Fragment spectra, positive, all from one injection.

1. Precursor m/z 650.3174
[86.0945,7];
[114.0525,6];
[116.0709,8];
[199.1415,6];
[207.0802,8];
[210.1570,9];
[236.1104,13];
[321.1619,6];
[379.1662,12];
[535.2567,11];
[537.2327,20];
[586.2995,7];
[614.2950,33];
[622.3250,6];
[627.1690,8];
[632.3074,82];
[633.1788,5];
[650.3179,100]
Mass differences fit H2O to 632.3074, 2 H2O to 614.2950. Low-mass fragments fit 116.0709 C5H10NO2+. Retention 6.1 min.

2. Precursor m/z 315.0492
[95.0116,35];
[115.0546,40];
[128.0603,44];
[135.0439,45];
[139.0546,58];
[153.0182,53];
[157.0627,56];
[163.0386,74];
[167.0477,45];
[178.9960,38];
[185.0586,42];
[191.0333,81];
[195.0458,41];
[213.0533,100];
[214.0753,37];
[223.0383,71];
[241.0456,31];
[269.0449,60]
Mass differences fit CH2O2 to 269.0449. Low-mass fragments fit 115.0546 C9H7+. Retention 6.1 min.

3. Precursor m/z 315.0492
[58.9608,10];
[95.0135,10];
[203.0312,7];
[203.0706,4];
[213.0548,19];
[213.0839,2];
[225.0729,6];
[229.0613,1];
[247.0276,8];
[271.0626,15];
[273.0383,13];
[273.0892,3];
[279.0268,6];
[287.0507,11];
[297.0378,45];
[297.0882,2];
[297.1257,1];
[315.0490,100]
Mass differences fit H2O to 297.0378, 2 H2O to 279.0268, C2H2O to 273.0383. C16H11O7+; most likely C16H10O7 as [M+H]+. No structure assigned. (p = 0.86). Retention 6.1 min.
Structure candidates for C16H10O7 [M+H]+, most likely first: 12% Laccaic acid D, Cc1c(C(=O)O)c(O)cc2c1C(=O)c1c(O)cc(O)cc1C2=O; 5% Haematommone, CC(=O)c1c(O)cc2c(c1O)C(=O)c1c(O)cc(O)cc1C2=O; 83% something else

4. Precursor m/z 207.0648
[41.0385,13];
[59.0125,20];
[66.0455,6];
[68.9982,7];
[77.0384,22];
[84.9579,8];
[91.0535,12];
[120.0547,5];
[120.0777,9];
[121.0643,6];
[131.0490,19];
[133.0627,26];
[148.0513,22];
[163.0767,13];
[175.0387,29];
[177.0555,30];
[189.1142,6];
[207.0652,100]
Mass differences fit CH4O to 175.0387, C3H2O3 to 121.0643. Main product ions: 175.0387 C10H7O3+, 77.0384 C6H5+, 59.0125 C2H3O2+. C11H11O4+; most likely C11H10O4 as [M+H]+. No structure assigned. (p = 0.92). Retention 6.2 min.
Structure candidates for C11H10O4 [M+H]+, most likely first: 8% methyl 4-hydroxy-2-methyl-1-benzofuran-6-carboxylate, COC(=O)c1cc(O)c2cc(C)oc2c1; 5% COCc1cc(=O)oc2cc(O)ccc12; 87% something else

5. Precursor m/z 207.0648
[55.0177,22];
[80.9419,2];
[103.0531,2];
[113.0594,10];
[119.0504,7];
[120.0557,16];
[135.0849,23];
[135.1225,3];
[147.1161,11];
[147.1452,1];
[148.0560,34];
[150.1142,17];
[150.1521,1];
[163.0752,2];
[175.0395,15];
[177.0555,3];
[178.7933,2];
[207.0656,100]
Mass differences fit CH4O to 175.0395. Peaks explained: 175.0395 C10H7O3+, 103.0531 C8H7+, 55.0177 C3H3O+. Tentative composition C11H11O4+. Retention 6.2 min.

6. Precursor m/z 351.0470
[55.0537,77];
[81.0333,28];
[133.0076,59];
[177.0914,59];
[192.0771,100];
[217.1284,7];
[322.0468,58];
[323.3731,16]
Tentative composition C17H12NaO7+. A better scan would help confirm this. Retention 6.2 min.

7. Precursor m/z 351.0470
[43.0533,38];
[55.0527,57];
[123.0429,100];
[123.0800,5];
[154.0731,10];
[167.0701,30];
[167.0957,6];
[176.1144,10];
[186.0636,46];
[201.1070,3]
Tentative composition C17H12NaO7+. A better scan would help confirm this. Retention 6.3 min.

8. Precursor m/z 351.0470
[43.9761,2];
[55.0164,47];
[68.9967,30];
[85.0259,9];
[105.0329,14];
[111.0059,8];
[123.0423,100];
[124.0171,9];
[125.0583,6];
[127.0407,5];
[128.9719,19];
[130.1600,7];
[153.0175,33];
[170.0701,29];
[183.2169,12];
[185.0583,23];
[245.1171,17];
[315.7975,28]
Tentative composition C17H12NaO7+. A better scan would help confirm this. Retention 6.3 min.

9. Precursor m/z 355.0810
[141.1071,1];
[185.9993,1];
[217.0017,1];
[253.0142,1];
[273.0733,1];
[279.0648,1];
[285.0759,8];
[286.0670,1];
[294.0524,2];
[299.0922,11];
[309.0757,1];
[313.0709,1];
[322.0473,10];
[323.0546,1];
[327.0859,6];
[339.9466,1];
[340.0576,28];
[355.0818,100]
Mass differences fit CO to 327.0859. C19H15O7+; most likely C19H14O7 as [M+H]+. No structure assigned. (p = 0.87). Retention 6.3 min.
Structure candidates for C19H14O7 [M+H]+, most likely first: 18% COc1cccc2oc3c4c(cc(OC)c3c(=O)c12)OC1OC2OC2C41; 17% COc1cccc2oc3c4c(cc(OC)c3c(=O)c12)OC1OC=CC41O; 6% COc1ccc(O)c2c(=O)c3c(OC)c4c(cc3oc12)C1C=COC1O4; 59% something else

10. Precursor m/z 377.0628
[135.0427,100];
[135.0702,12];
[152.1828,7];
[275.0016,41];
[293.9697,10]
C19H14NaO7+; most likely C19H14O7 as [M+Na]+. No structure assigned. This ion alone may not settle the call. (p = 0.90). Retention 6.4 min.

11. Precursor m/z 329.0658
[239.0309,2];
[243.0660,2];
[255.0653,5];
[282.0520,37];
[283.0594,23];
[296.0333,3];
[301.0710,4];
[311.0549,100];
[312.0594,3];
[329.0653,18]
Mass differences fit H2O to 311.0549, CH2O2 to 283.0594. Peaks explained: 311.0549 C17H11O6+, 283.0594 C16H11O5+, 255.0653 C15H11O4+. C17H13O7+; most likely C17H12O7 as [M+H]+. No structure assigned. (p = 0.75). Retention 6.4 min.
Structure candidates for C17H12O7 [M+H]+, most likely first: 16% Aflatoxin Q1, COc1cc2c(c3oc(=O)c4c(c13)C(O)CC4=O)C1C=COC1O2; 5% aflatoxin G1, COc1cc2c(c3oc(=O)c4c(c13)CCOC4=O)C1C=COC1O2; 4% Aflatoxin M1, COc1cc2c(c3oc(=O)c4c(c13)CCC4=O)C1(O)C=COC1O2; 75% something else

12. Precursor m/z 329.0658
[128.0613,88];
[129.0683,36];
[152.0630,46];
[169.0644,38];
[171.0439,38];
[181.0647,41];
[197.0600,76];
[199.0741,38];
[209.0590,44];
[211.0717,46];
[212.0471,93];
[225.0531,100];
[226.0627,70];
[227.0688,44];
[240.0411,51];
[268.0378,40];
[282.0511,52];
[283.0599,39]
Mass differences fit CH2O2 to 283.0599. C17H13O7+; most likely C17H12O7 as [M+H]+. No structure assigned. (p = 0.83). Retention 6.4 min.
Structure candidates for C17H12O7 [M+H]+, most likely first: 11% aflatoxin G1, COc1cc2c(c3oc(=O)c4c(c13)CCOC4=O)C1C=COC1O2; 7% Aflatoxin Q1, COc1cc2c(c3oc(=O)c4c(c13)C(O)CC4=O)C1C=COC1O2; 82% something else

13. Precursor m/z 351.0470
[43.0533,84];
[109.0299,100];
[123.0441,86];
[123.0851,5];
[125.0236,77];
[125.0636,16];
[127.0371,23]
Tentative composition C17H12NaO7+. A better scan would help confirm this. Retention 6.5 min.

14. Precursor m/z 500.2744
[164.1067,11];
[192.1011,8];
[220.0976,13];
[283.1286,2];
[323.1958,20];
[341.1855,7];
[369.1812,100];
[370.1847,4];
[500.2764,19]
C27H38N3O6+; most likely C27H37N3O6 as [M+H]+. No structure assigned. A better scan would help confirm this. (p = 0.91). Retention 6.5 min.

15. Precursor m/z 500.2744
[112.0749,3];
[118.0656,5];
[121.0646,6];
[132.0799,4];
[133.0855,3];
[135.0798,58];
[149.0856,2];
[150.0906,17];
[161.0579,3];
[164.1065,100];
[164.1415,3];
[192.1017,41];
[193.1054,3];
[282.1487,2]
The ion is C27H38N3O6+. A better scan would help confirm this. (p = 0.97). Retention 6.5 min.

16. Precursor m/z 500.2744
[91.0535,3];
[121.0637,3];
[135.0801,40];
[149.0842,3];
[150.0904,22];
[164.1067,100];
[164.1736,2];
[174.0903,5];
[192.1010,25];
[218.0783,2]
The ion is C27H38N3O6+. A better scan would help confirm this. (p = 0.97). Retention 6.5 min.

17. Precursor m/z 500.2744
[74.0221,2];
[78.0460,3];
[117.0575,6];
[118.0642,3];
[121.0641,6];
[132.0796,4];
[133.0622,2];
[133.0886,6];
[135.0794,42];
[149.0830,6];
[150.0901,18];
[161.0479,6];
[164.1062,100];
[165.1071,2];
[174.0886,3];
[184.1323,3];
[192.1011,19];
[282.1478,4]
C27H38N3O6+; most likely C27H37N3O6 as [M+H]+. No structure assigned. A better scan would help confirm this. (p = 0.91). Retention 6.5 min.

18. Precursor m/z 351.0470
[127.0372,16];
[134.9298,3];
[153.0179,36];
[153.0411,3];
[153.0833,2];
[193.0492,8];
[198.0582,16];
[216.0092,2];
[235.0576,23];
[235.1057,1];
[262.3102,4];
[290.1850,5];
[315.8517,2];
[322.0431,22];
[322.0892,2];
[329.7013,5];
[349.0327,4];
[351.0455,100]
Tentative composition C17H12NaO7+. A better scan would help confirm this. Retention 6.5 min.

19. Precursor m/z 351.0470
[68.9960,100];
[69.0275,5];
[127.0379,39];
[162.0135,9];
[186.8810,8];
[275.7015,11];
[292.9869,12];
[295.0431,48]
Tentative composition C17H12NaO7+. A better scan would help confirm this. (p = 0.68). Retention 6.5 min.

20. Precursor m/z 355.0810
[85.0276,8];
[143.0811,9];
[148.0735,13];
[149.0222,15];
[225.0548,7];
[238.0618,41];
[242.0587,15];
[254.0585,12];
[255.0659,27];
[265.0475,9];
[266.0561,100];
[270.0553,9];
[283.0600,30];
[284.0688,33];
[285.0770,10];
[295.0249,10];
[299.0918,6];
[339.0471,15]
Assigned ions: 339.0471 C18H11O7+, 283.0600 C16H11O5+, 265.0475 C16H9O4+, 255.0659 C15H11O4+, 149.0222 C8H5O3+, 85.0276 C4H5O2+. C19H15O7+; most likely C19H14O7 as [M+H]+. No structure assigned. (p = 0.78). Retention 6.5 min.

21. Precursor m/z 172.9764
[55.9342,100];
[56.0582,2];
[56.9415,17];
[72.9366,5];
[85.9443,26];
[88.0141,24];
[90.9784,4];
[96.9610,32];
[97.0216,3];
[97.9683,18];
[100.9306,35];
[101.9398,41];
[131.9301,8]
Reads as inorganic or metal-containing ion. (p = 0.80). Retention 6.5 min.

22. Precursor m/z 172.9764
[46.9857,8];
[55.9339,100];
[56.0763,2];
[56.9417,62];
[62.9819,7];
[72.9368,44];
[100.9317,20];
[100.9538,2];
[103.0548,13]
Reads as inorganic or metal-containing ion. (p = 0.80). Retention 6.5 min.

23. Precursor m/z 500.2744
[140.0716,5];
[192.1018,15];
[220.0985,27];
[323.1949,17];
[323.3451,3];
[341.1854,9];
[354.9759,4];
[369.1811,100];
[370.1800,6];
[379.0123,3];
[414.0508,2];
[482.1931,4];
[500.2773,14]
C27H38N3O6+; most likely C27H37N3O6 as [M+H]+. No structure assigned. Likely class: Carboxylic acids and derivatives. A better scan would help confirm this. (p = 0.91). Retention 6.6 min.

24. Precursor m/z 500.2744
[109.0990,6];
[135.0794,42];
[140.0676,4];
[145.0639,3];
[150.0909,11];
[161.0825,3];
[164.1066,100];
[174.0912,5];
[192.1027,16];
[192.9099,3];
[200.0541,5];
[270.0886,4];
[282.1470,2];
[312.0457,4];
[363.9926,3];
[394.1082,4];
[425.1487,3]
C27H38N3O6+; most likely C27H37N3O6 as [M+H]+. No structure assigned. A better scan would help confirm this. (p = 0.91). Retention 6.6 min.

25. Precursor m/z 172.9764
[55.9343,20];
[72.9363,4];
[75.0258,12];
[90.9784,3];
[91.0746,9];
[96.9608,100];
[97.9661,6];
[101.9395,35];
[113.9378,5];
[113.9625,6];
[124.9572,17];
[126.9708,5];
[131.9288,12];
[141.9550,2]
Reads as inorganic or metal-containing ion. (p = 0.80). Retention 6.6 min.

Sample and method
Organism: Aspergillus section Flavi
Acquired on: Agilent Quadrupole Time-of-Flight LC/MS
Preparation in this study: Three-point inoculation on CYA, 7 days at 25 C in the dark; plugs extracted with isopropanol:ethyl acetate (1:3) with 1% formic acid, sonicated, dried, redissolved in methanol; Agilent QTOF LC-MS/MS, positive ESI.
Sample metadata: time: 7 days; extract: isopropanol:ethyl acetate (1:3) with 1% formic acid; medium: Czapek yeast agar (CYA); material: agar culture plugs
Title: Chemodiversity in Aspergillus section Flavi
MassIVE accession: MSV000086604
